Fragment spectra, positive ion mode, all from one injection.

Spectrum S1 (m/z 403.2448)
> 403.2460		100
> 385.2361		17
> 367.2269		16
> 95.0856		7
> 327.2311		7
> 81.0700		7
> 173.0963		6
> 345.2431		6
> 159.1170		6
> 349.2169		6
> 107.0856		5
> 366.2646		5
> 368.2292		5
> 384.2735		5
Precursor loses H2O to 385.2361. Tentatively Dehydrocholic acid, CC(CCC(=O)O)C1CCC2C3C(=O)CC4CC(=O)CCC4(C)C3CC(=O)C12C or a related isomer (C24H34O5, [M+H]+). Class: Steroids and steroid derivatives. A better scan would help confirm this. RT 214 s.
Candidates for C24H34O5 [M+H]+, with the chance of each: 0.06 CC(CCC(=O)O)C1CCC2C3CC(=O)C4CC(=O)CCC4(C)C3CC(=O)C12C; 0.05 Lucidone A, CC(=O)C1CC(=O)C2(C)C3=C(C(=O)CC12C)C1(C)CCC(O)C(C)(C)C1CC3O; 0.04 Dehydrocholic acid, CC(CCC(=O)O)C1CCC2C3C(=O)CC4CC(=O)CCC4(C)C3CC(=O)C12C; 0.03 3,12,15-Trioxo-5beta-cholan-24-oic Acid, CC(CCC(=O)O)C1CC(=O)C2C3CCC4CC(=O)CCC4(C)C3CC(=O)C12C; 0.03 CC12CCC3C(CCC4CCC(=O)C(=O)C43C)C1CCC2C(C=O)CCC(=O)O; 0.79 not listed

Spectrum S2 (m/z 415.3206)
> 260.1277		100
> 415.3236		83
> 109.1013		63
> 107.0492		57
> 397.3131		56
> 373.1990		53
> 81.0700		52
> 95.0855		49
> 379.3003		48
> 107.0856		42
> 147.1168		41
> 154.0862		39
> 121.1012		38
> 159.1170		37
Precursor loses 2 H2O to 379.3003. Composition C27H43O3+; not identified further. RT 207 s.

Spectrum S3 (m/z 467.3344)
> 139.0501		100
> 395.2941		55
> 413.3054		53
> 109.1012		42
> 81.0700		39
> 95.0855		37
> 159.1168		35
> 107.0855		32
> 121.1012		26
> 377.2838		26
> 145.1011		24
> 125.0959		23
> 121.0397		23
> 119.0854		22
Precursor loses 3 H2O to 413.3054. Ion formula probably C27H47O6+. RT 208 s.

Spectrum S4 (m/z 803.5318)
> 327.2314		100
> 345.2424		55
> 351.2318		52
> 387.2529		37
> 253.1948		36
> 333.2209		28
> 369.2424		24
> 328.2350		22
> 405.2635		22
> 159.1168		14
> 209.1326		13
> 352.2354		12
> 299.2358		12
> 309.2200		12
Fragments with one fitting formula: 159.1168 C12H15+. No confident formula. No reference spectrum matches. RT 207 s.

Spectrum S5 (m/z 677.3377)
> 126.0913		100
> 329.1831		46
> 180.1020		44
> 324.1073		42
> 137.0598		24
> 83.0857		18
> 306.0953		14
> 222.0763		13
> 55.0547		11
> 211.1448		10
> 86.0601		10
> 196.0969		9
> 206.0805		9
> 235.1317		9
Fragments with one fitting formula: 86.0601 C4H8NO+, 83.0857 C6H11+, 55.0547 C4H7+. No confident formula. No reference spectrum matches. RT 208 s.

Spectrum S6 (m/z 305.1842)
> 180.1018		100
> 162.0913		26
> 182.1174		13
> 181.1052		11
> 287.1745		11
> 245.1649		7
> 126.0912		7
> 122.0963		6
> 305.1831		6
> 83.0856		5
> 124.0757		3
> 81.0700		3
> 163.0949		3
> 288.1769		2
Precursor loses H2O to 287.1745. Fragments with one fitting formula: 122.0963 C8H12N+, 83.0856 C6H11+. Formula candidates: C17H25N2O3+ (score 0.85, explains 82%). If right, neutral C17H24N2O3, [M+H]+. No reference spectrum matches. RT 202 s.

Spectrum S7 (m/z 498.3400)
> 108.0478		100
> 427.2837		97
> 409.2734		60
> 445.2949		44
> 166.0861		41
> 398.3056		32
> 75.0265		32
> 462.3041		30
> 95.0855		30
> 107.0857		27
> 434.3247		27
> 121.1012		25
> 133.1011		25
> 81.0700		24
Precursor loses CH2O2 + H2O to 434.3247. Ion formula probably C27H48NO7+. A better scan would help confirm this. RT 200 s.

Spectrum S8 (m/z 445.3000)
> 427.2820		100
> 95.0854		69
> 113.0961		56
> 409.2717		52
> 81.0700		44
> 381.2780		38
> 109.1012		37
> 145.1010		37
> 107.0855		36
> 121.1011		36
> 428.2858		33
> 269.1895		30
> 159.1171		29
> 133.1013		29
Fragments with one fitting formula: 145.1010 C11H13+, 109.1012 C8H13+, 107.0855 C8H11+, 95.0854 C7H11+, 81.0700 C6H9+. No confident formula. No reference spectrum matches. RT 198 s.

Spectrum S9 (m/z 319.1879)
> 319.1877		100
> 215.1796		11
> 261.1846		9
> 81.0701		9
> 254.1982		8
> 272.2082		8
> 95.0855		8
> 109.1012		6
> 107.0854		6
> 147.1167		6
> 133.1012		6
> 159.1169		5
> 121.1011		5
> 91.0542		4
Ion C17H28NaO4+, likely [M+Na]+ of C17H28O4; structure open. RT 212 s.

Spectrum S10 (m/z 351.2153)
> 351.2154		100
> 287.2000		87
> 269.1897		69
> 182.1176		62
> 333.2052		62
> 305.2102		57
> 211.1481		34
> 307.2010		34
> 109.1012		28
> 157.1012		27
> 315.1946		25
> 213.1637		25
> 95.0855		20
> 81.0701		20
Precursor loses H2O to 333.2052, 2 H2O to 315.1946, CH2O2 to 305.2102, CH2O2 + H2O to 287.2000. Ion C20H31O5+, likely [M+H]+ of C20H30O5; structure open. RT 211 s.

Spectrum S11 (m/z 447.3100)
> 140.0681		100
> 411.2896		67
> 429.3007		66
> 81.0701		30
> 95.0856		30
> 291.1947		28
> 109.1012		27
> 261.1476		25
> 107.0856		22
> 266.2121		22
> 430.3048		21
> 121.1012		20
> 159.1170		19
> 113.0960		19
Precursor loses H2O to 429.3007, 2 H2O to 411.2896. Composition C27H43O5+; not identified further. Class: Steroids and steroid derivatives. RT 211 s.

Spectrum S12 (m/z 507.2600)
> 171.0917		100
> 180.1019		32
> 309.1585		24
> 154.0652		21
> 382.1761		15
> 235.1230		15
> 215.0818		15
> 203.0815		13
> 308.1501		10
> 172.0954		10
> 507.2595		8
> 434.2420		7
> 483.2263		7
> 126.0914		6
Ion formula probably C28H35N4O5+. RT 204 s.

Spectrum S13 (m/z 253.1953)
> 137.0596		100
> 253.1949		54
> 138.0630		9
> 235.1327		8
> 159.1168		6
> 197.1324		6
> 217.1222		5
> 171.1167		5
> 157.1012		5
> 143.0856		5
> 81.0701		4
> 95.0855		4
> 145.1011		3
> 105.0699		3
Ion formula probably C19H25+. Some main peaks are unassigned, so the spectrum may be mixed. RT 206 s.

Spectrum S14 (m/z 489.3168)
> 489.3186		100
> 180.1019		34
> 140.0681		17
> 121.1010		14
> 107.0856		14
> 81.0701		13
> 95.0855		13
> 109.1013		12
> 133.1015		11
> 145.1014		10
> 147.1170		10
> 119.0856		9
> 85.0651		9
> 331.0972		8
Ion formula probably C27H46NaO6+. A better scan would help confirm this. RT 201 s.

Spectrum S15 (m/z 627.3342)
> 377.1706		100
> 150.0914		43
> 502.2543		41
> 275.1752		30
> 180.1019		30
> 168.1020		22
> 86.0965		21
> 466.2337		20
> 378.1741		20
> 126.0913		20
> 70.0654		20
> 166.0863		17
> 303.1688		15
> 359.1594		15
Ion C33H47N4O8+, likely [M+H]+ of C33H46N4O8; structure open. A better scan would help confirm this. RT 208 s.

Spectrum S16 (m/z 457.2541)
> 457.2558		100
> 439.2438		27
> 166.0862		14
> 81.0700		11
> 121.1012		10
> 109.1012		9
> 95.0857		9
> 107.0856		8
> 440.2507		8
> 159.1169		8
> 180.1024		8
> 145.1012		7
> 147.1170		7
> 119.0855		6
Precursor loses H2O to 439.2438. Ion C25H38NaO6+, likely [M+Na]+ of C25H38O6; structure open. A better scan would help confirm this. RT 216 s.

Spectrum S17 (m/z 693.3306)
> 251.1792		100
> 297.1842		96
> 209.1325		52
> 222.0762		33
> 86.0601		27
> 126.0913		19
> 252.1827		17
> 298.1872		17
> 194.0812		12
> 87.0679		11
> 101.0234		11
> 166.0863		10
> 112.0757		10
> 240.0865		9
Fragments with one fitting formula: 101.0234 C4H5O3+, 86.0601 C4H8NO+. No confident formula. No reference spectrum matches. RT 212 s.

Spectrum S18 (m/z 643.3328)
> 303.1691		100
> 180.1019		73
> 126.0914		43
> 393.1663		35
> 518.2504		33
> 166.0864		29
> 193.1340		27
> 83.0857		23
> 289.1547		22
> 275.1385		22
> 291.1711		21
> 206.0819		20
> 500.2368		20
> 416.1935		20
Ion C33H47N4O9+, likely [M+H]+ of C33H46N4O9; structure open. RT 200 s.

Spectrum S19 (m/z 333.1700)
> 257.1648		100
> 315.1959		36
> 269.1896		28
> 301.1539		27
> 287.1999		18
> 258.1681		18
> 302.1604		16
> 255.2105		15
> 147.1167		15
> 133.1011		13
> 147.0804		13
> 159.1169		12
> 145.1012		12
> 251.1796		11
Reads as calcium adduct ion (CaC16H30O3Na+). RT 201 s.

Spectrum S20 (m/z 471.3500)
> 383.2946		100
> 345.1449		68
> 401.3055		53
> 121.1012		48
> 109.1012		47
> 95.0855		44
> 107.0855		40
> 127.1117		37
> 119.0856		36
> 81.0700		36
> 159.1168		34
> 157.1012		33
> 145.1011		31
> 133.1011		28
Ion formula probably C30H47O4+. This ion alone may not settle the call. RT 200 s.

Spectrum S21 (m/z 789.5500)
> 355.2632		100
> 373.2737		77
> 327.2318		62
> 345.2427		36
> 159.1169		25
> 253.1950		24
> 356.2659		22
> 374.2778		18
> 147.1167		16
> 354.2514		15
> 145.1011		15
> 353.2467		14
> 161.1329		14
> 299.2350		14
Fragments with one fitting formula: 161.1329 C12H17+, 159.1169 C12H15+, 147.1167 C11H15+, 145.1011 C11H13+. No confident formula. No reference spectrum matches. RT 214 s.

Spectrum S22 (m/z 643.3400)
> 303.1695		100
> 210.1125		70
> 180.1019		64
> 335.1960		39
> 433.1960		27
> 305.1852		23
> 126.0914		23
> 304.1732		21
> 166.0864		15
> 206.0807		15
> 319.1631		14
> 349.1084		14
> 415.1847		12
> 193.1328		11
No confident formula. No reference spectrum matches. RT 211 s.

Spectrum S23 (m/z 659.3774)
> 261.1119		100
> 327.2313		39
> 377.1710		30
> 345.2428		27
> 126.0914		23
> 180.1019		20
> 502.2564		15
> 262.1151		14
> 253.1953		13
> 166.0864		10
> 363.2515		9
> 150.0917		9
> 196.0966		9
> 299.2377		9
No confident formula. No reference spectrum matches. RT 215 s.

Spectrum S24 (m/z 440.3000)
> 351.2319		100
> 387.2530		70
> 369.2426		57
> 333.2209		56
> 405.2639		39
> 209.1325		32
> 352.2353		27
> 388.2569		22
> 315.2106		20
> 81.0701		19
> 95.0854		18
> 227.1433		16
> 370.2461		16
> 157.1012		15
Precursor loses H2O + NH3 to 405.2639. Ion C24H42NO6+, likely [M+NH4]+ of C24H38O6; structure open. RT 208 s.
Candidates for C24H38O6 [M+NH4]+, with the chance of each: 0.15 CC(CCC(=O)O)C1CCC2C3C(=O)C(O)C4CC(O)CCC4(C)C3CC(O)C12C; 0.11 CC(CCC(=O)O)C1CCC2C3C(O)CC4CC(O)CCC4(C)C3C(=O)C(O)C12C; 0.05 CC(CCC(=O)O)C1CCC2C3C(O)CC4CC(=O)C(O)CC4(C)C3CC(O)C12C; 0.69 not listed

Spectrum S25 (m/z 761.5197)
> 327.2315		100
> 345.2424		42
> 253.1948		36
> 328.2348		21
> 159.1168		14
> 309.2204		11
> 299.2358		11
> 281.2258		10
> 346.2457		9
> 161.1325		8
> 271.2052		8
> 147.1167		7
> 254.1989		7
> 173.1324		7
Ion formula probably C44H73O10+. RT 206 s.
Candidates for C22H36O5 [2M+H]+, with the chance of each: 0.30 Bisnorcholic acid, CC(C(=O)O)C1CCC2C3C(O)CC4CC(O)CCC4(C)C3CC(O)C12C; 0.13 Dinoravicholic acid, CC(C(=O)O)C1C(O)CC2C3C(O)CC4CC(O)CCC4(C)C3CCC21C; 0.04 Dinorhyocholic acid, CC(C(=O)O)C1CCC2C3C(O)C(O)C4CC(O)CCC4(C)C3CCC12C; 0.53 not listed

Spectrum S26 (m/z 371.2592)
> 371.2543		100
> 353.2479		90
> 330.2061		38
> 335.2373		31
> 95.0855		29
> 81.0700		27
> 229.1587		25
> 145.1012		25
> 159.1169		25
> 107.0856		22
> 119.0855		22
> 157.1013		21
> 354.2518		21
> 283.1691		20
Precursor loses H2O to 353.2479, 2 H2O to 335.2373. Fragments with one fitting formula: 159.1169 C12H15+, 145.1012 C11H13+, 107.0856 C8H11+, 95.0855 C7H11+, 81.0700 C6H9+. No confident formula. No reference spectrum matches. RT 204 s.

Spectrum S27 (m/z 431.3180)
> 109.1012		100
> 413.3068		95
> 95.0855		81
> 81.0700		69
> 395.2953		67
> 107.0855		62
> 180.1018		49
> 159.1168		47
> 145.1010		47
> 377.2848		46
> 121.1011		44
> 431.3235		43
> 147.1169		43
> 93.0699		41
Precursor loses H2O to 413.3068, 2 H2O to 395.2953, 3 H2O to 377.2848. Composition C27H43O4+; not identified further. A better scan would help confirm this. RT 215 s.

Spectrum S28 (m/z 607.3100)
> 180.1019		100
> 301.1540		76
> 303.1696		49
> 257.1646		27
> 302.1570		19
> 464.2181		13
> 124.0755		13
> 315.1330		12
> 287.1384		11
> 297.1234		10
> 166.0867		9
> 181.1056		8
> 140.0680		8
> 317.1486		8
Ion C33H43N4O7+, likely [M+H]+ of C33H42N4O7; structure open. RT 199 s.

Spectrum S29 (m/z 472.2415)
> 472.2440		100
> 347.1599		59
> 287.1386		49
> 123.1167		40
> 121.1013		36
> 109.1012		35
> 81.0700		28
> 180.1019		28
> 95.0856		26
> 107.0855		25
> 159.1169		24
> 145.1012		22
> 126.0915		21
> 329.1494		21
Ion formula probably C25H34N3O6+. RT 209 s.

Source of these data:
Organism: Rattus norvegicus
MS platform: Q Exactive
Sample: material: feces
Title: ONR RatStudy
Accession: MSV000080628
